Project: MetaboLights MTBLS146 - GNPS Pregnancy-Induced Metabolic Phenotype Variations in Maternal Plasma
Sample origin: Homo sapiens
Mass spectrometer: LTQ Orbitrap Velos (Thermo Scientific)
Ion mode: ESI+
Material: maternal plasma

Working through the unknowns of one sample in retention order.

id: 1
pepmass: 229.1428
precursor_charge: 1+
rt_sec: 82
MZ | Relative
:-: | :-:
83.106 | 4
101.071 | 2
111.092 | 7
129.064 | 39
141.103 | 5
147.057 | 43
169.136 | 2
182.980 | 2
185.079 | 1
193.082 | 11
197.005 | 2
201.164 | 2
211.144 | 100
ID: Tentative composition C12H21O4+. A better scan would help confirm this. Some main peaks are unassigned, so the spectrum may be mixed.

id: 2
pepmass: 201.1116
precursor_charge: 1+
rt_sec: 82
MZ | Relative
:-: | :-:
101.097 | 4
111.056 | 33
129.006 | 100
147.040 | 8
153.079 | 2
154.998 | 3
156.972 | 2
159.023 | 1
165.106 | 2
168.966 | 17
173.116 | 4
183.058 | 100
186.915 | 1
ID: Tentative composition C10H17O4+. A better scan would help confirm this. Some main peaks are unassigned, so the spectrum may be mixed.

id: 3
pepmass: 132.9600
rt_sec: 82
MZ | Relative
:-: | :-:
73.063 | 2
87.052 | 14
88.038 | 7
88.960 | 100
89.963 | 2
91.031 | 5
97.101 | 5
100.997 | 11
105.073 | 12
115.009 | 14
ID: Reads as inorganic or metal-containing ion. A better scan would help confirm this. Confidence 0.78.
